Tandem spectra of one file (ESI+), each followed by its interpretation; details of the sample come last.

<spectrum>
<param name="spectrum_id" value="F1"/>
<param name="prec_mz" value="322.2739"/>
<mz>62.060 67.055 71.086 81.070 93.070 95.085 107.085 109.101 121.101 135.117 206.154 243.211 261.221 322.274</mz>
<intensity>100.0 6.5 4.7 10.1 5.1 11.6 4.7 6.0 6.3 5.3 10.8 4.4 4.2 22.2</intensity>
<ion>"C2H8NO+" "C5H7+" "C5H11+" "C6H9+" "C7H9+" "C7H11+" "C8H11+" "C8H13+" "" "C10H15+" "C13H20NO+" "C18H27+ (loss of C2H9NO2)" "C18H29O+ (loss of C2H7NO)" "C20H36NO2+ precursor"</ion>
</spectrum>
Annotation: Tentatively the lipid NAE 18:3 (C20H35NO2, [M+H]+). Confidence 0.97. RT = 6.6 min

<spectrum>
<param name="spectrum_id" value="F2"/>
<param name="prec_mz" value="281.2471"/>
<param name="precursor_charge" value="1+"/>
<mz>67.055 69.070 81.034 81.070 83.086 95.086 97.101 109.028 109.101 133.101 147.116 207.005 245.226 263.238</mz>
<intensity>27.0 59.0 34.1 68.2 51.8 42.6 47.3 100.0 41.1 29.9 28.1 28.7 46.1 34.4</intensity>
<ion>"C5H7+" "C5H9+" "C5H5O+" "C6H9+" "C6H11+" "C7H11+" "C7H13+" "" "C8H13+" "C10H13+" "C11H15+" "" "C18H29+ (loss of 2 H2O)" "C18H31O+ (loss of H2O)"</ion>
</spectrum>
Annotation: Composition C18H33O2+; not identified further. Class: Fatty Acyls. Confidence 1.00. RT = 6.6 min

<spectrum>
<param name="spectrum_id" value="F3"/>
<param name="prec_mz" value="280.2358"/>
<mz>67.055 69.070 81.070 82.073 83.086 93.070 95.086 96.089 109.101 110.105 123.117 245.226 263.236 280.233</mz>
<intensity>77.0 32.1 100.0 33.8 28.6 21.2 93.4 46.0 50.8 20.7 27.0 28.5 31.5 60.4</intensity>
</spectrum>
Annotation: Composition C18H31O2+; not identified further. Class: Fatty Acyls. What was isolated is the M+1 isotope of that ion. Confidence 0.91. RT = 6.7 min

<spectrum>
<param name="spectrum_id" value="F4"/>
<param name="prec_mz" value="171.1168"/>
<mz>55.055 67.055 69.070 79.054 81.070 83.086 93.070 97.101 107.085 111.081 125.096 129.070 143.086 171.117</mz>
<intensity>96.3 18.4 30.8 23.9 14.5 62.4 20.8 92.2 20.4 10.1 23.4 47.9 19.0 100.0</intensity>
<ion>"C4H7+" "C5H7+" "C5H9+" "C6H7+ (loss of C7H8)" "C6H9+ (loss of C7H6)" "C6H11+ (loss of C7H4)" "C7H9+ (loss of C6H6)" "" "C8H11+ (loss of C5H4)" "" "" "C10H9+ (loss of C3H6)" "C11H11+ (loss of C2H4)" "C13H15+ precursor"</ion>
</spectrum>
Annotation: Best ion formula, uncertain: C13H15+. Confidence 0.77. RT = 6.7 min

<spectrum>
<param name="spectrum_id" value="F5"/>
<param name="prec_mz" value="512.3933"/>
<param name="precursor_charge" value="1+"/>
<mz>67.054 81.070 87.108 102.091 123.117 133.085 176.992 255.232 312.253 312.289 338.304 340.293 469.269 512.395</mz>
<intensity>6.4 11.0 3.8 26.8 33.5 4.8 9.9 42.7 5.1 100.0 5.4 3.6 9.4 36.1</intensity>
<ion>"C5H7+" "C6H9+" "" "C5H12NO+" "C9H15+" "" "" "C16H31O2+" "C18H34NO3+" "C19H38NO2+" "" "" "" "C29H54NO6+ precursor"</ion>
</spectrum>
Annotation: C29H54NO6+; most likely C29H53NO6 as [M+H]+. No structure assigned. Confidence 0.75. RT = 6.7 min.
Candidates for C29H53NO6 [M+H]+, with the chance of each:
0.17 CCCCCCCCCCCCCC(=O)OCCN1C(C)(C)CC(OC(=O)CCC(=O)O)CC1(C)C (in silico)
0.83 not listed

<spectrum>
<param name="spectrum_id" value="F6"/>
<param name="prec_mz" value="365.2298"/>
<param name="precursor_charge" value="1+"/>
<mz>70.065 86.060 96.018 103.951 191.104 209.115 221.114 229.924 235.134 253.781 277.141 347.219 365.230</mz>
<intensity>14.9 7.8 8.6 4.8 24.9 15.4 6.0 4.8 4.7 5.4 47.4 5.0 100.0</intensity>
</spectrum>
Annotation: Precursor loses H2O to 347.219. By mass alone: 86.060 C4H8NO+, 70.065 C4H8N+. Often a marker: 70.065 (proline immonium); isomers are possible. RT = 6.7 min

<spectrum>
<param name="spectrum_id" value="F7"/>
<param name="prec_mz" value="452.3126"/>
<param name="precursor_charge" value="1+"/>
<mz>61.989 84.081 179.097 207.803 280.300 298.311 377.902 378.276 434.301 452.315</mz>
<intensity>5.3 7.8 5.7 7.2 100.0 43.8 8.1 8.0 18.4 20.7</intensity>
<ion>"" "C5H10N+" "" "" "C19H38N+" "C19H40NO+" "" "C19H41NO4P+ (loss of C3H6O2)" "C22H45NO5P+ (loss of H2O)" "C22H47NO6P+ precursor"</ion>
</spectrum>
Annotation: Tentatively the lipid LPE O-17:1 (C22H46NO6P, [M+H]+). Confidence 0.63. RT = 6.7 min

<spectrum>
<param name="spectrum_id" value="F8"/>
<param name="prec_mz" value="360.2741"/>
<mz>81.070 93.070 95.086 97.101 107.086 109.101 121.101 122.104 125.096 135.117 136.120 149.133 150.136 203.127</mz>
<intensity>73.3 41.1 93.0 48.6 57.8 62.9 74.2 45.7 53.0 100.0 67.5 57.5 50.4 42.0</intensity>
<ion>"C6H9+" "C7H9+" "C7H11+" "C7H13+" "C8H11+" "C8H13+" "" "" "C8H13O+" "C10H15+" "" "C11H17+" "" "C10H19O4+"</ion>
</spectrum>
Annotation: Best ion formula, uncertain: C19H38NO5+. Confidence 0.90. RT = 6.8 min

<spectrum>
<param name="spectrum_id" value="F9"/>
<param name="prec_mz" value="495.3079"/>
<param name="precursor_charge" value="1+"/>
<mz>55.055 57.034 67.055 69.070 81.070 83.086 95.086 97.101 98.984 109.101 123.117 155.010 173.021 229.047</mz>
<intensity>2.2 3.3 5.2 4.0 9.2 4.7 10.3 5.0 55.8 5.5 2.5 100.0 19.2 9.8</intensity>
<ion>"" "" "C5H7+" "" "C6H9+" "C6H11+" "C7H11+" "C7H13+" "H4O4P+" "C8H13+" "" "C3H8O5P+" "C3H10O6P+" "C6H14O7P+"</ion>
</spectrum>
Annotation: C24H48O8P+; most likely C24H47O8P as [M+H]+. No structure assigned. Class: Glycerophospholipids. Confidence 0.99. RT = 6.8 min

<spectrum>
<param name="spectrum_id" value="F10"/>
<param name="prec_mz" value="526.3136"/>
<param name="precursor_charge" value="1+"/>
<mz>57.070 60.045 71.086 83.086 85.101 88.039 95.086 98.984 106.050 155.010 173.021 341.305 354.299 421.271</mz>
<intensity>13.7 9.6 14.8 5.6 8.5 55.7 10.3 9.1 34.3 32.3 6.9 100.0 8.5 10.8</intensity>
<ion>"C4H9+" "C2H6NO+" "C5H11+" "C6H11+" "C6H13+" "C3H6NO2+" "C7H11+" "H4O4P+" "C3H8NO3+" "C3H8O5P+" "C3H10O6P+" "C21H41O3+" "C21H40NO3+" "C21H42O6P+"</ion>
</spectrum>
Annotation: Tentatively the lipid LPS 18:0 (C24H48NO9P, [M+H]+). Confidence 0.70. RT = 6.8 min

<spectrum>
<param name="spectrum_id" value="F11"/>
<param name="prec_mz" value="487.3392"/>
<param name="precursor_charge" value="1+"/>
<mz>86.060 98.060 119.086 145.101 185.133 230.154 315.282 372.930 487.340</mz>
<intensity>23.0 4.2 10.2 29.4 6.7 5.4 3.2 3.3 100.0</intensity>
<ion>"" "" "C9H11+" "C11H13+" "C14H17+" "" "" "" "C28H48NaO5+ precursor"</ion>
</spectrum>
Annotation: Best ion formula, uncertain: C28H48NaO5+. This ion alone may not settle the call. Confidence 0.77. RT = 6.8 min

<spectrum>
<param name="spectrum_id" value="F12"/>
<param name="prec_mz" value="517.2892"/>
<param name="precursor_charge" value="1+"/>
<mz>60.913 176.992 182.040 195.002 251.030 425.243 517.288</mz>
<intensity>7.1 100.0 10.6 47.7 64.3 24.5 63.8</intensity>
<ion>"" "C3H7NaO5P+" "" "C3H9NaO6P+" "C6H13NaO7P+" "C21H39NaO5P+ (loss of C3H8O3)" "C24H47NaO8P+ precursor"</ion>
</spectrum>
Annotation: Tentatively the lipid LPG O-18:2 (C24H47O8P, [M+Na]+). Confidence 0.66. RT = 6.8 min

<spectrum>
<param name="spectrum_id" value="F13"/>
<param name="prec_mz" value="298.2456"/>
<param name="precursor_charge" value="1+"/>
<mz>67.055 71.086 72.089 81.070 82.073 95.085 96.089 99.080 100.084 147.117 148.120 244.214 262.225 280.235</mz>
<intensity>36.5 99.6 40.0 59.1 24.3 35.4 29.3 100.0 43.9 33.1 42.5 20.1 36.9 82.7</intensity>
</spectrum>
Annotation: Composition C18H33O3+; not identified further. What was isolated is the M+1 isotope of that ion. Confidence 0.98. RT = 6.8 min

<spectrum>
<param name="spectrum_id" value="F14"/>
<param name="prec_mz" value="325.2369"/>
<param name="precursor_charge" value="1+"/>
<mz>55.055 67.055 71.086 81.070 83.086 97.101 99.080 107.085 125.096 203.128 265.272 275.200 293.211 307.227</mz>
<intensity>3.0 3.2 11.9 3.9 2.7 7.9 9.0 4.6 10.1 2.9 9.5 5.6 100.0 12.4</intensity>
<ion>"" "" "C5H11+" "" "" "C7H13+" "C6H11O+" "C8H11+" "C8H13O+" "" "" "C18H27O2+ (loss of CH6O2)" "C18H29O3+ (loss of CH4O)" "C19H31O3+ (loss of H2O)"</ion>
</spectrum>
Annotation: Tentatively the lipid FA 18:3;O2 methyl ester (C19H32O4, [M+H]+). Confidence 0.66. RT = 6.9 min

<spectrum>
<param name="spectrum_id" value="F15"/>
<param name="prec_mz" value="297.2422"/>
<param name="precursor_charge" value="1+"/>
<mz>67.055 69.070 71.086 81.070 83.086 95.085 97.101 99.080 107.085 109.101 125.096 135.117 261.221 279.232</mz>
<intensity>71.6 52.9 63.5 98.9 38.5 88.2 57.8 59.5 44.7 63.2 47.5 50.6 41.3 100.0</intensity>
<ion>"C5H7+" "C5H9+" "C5H11+" "C6H9+" "C6H11+" "C7H11+" "C7H13+" "C6H11O+" "C8H11+" "C8H13+" "C8H13O+" "C10H15+" "C18H29O+ (loss of 2 H2O)" "C18H31O2+ (loss of H2O)"</ion>
</spectrum>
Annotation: Tentatively the lipid FA 18:1;O2 (C18H34O4, [M+H-H2O]+). Confidence 0.54. RT = 6.9 min

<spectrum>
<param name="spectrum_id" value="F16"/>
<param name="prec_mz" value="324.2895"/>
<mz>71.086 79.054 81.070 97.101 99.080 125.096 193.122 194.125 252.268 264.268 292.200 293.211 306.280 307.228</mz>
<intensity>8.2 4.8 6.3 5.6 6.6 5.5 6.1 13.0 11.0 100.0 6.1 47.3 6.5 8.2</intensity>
<ion>"C5H11+" "C6H7+" "C6H9+" "C7H13+" "C6H11O+" "C8H13O+" "" "" "C17H34N+ (loss of C3H4O2)" "C18H34N+ (loss of C2H4O2)" "" "" "C20H36NO+ (loss of H2O)" ""</ion>
</spectrum>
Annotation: Probably Cer 20:1;O2, C20H39NO3, as [M+H-H2O]+. Confidence 0.77. RT = 6.9 min

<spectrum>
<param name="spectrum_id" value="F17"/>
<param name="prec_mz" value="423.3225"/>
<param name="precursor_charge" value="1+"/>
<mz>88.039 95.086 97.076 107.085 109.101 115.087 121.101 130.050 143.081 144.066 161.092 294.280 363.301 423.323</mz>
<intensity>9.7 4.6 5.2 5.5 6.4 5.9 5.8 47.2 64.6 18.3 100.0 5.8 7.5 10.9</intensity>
<ion>"C3H6NO2+" "C7H11+" "C5H9N2+" "C8H11+" "C8H13+" "C5H11N2O+" "" "C5H8NO3+" "C6H11N2O2+" "C6H10NO3+" "C6H13N2O3+" "C19H36NO+" "C22H39N2O2+ (loss of C2H4O2)" "C24H43N2O4+ precursor"</ion>
</spectrum>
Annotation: C24H43N2O4+; most likely C24H42N2O4 as [M+H]+. No structure assigned. Class: Carboxylic acids and derivatives. Confidence 0.74. RT = 6.9 min

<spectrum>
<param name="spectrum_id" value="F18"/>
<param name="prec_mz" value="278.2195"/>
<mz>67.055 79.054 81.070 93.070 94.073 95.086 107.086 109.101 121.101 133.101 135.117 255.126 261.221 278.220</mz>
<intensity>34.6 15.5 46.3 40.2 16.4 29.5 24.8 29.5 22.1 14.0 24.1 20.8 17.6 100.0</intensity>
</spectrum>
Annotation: Composition C18H29O2+; not identified further. Class: Fatty Acyls. What was isolated is the M+1 isotope of that ion. Confidence 0.98. RT = 7.0 min

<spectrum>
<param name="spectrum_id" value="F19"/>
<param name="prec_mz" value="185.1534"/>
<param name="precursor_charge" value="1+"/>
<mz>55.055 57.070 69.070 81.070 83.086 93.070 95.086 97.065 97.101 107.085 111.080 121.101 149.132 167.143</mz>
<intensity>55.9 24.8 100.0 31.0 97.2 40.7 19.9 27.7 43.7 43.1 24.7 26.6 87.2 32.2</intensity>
<ion>"C4H7+" "C4H9+" "C5H9+" "C6H9+" "C6H11+" "C7H9+ (loss of C4H12O2)" "C7H11+ (loss of C4H10O2)" "C6H9O+ (loss of C5H12O)" "C7H13+ (loss of C4H8O2)" "C8H11+ (loss of C3H10O2)" "C7H11O+ (loss of C4H10O)" "" "C11H17+ (loss of 2 H2O)" "C11H19O+ (loss of H2O)"</ion>
</spectrum>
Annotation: [M+H]+ of C11H20O2; probably delta-Undecalactone, CCCCCCC1CCCC(=O)O1 or a near isomer. Confidence 0.80. RT = 7.0 min.
Candidates, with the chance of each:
0.25 delta-Undecalactone, CCCCCCC1CCCC(=O)O1 as [M+H]+
0.06 11-hydroxyundecanoic acid, O=C(O)CCCCCCCCCCO as [M+H-H2O]+
0.04 CCCCCCC1(C)CCC(=O)O1 as [M+H]+
0.65 not listed

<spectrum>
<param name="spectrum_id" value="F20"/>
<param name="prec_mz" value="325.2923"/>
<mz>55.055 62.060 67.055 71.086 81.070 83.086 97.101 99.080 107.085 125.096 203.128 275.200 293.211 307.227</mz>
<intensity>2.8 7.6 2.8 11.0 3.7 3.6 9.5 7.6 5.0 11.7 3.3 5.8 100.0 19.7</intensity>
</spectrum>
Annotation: By mass alone: 125.096 C8H13O+, 107.085 C8H11+, 99.080 C6H11O+, 97.101 C7H13+, 71.086 C5H11+, 62.060 C2H8NO+. RT = 7.1 min

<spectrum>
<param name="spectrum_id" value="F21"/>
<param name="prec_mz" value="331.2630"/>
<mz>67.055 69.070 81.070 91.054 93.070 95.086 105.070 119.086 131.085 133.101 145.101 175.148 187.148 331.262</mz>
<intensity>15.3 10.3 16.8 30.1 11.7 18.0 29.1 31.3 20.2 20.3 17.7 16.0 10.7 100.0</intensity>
<ion>"C5H7+" "C5H9+" "C6H9+" "C7H7+" "C7H9+" "C7H11+" "C8H9+" "C9H11+" "C10H11+" "C10H13+" "C11H13+" "C13H19+" "C14H19+" "C22H35O2+ precursor"</ion>
</spectrum>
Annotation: C22H35O2+; most likely C22H34O2 as [M+H]+. No structure assigned. Class: Fatty Acyls. Confidence 0.78. RT = 7.1 min

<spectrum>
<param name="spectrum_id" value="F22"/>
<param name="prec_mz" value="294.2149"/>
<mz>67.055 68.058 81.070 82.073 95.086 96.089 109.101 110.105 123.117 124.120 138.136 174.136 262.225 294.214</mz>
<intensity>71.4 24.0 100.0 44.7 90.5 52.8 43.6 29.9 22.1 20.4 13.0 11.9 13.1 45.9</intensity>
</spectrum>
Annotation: By mass alone: 123.117 C9H15+, 109.101 C8H13+, 95.086 C7H11+, 81.070 C6H9+, 67.055 C5H7+. RT = 7.1 min

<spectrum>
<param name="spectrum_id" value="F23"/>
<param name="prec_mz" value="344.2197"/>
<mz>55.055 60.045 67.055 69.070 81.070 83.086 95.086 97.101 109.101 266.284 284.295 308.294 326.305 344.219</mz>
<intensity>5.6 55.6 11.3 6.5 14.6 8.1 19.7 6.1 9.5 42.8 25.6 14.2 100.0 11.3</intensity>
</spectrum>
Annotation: Composition C19H31NNaO3+; not identified further. This ion alone may not settle the call. Some main peaks are unassigned, so the spectrum may be mixed. RT = 7.1 min

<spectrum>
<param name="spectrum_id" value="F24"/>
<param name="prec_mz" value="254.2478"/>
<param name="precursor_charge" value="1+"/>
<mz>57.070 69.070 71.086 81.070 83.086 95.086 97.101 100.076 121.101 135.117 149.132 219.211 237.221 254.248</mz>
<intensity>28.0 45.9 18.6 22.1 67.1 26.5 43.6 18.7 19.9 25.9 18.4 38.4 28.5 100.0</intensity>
<ion>"C4H9+" "C5H9+" "C5H11+" "C6H9+" "C6H11+" "C7H11+" "C7H13+" "C5H10NO+" "" "C10H15+" "" "C16H27+ (loss of H2O + NH3)" "C16H29O+ (loss of NH3)" "C16H32NO+ precursor"</ion>
</spectrum>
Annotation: C16H32NO+; most likely C16H31NO as [M+H]+. No structure assigned. Class: Fatty Acyls. Confidence 0.75. RT = 7.1 min

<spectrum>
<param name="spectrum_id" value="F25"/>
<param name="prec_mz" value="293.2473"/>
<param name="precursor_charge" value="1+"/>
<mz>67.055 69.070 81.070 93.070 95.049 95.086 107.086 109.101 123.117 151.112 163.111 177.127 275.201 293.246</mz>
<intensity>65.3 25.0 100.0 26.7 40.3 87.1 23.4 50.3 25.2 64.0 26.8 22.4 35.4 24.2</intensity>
<ion>"C5H7+" "C5H9+" "C6H9+" "C7H9+" "C6H7O+" "C7H11+" "C8H11+" "C8H13+" "C9H15+" "C10H15O+" "C11H15O+" "C12H17O+" "" "C19H33O2+ precursor"</ion>
</spectrum>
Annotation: Tentatively the lipid FA 18:3 methyl ester (C19H32O2, [M+H]+). Confidence 0.57. RT = 7.1 min

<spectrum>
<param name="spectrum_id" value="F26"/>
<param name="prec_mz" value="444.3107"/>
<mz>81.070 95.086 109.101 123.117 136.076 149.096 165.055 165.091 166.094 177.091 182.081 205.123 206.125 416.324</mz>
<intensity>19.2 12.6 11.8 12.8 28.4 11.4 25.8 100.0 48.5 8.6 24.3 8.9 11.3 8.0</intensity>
<ion>"C6H9+" "C7H11+" "C8H13+" "C9H15+" "C8H10NO+" "C10H13O+" "C9H9O3+" "C10H13O2+" "" "C11H13O2+" "C9H12NO3+" "C13H17O2+" "" ""</ion>
</spectrum>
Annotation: Tentatively the lipid FA 18:2 amide of tyrosine (C27H41NO4, [M+H]+). Confidence 0.67. RT = 7.2 min

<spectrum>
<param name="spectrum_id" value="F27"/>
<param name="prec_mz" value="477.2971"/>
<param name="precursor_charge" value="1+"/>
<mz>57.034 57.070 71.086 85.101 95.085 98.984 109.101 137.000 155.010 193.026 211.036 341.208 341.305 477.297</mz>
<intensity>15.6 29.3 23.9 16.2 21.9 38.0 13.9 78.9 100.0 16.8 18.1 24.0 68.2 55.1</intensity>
<ion>"C3H5O+" "C4H9+" "C5H11+" "C6H13+" "C7H11+" "" "C8H13+" "" "" "C11H6NaO2+" "C11H8NaO3+" "C20H30NaO3+" "" "C29H42NaO4+ precursor"</ion>
</spectrum>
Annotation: Best ion formula, uncertain: C29H42NaO4+. This ion alone may not settle the call. Confidence 0.59. RT = 7.2 min

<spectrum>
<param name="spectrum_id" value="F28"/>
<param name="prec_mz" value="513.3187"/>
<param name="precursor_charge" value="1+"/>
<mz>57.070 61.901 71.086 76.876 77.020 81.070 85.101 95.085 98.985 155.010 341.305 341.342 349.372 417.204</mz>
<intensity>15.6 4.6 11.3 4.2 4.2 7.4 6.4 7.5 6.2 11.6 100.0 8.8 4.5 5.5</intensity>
<ion>"C4H9+" "" "C5H11+" "" "" "C6H9+" "C6H13+" "C7H11+" "H4O4P+" "C3H8O5P+" "C21H41O3+" "C22H45O2+" "" ""</ion>
</spectrum>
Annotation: Tentatively the lipid LPG 18:0 (C24H49O9P, [M+H]+). Confidence 0.69. RT = 7.2 min

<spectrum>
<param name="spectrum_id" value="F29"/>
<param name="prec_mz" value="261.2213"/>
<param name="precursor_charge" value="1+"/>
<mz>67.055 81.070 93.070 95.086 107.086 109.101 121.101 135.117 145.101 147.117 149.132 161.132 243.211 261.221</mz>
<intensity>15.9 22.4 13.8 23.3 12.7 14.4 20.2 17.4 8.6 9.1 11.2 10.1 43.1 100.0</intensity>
<ion>"C5H7+" "C6H9+" "C7H9+" "C7H11+" "C8H11+" "C8H13+" "" "C10H15+" "C11H13+" "C11H15+" "C11H17+" "C12H17+" "C18H27+ (loss of H2O)" "C18H29O+ precursor"</ion>
</spectrum>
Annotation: Tentatively the lipid FA 18:3 (C18H30O2, [M+H-H2O]+). Confidence 0.53. RT = 7.2 min

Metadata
Source given for the study: environmental samples
Instrument: Q Exactive
Preparation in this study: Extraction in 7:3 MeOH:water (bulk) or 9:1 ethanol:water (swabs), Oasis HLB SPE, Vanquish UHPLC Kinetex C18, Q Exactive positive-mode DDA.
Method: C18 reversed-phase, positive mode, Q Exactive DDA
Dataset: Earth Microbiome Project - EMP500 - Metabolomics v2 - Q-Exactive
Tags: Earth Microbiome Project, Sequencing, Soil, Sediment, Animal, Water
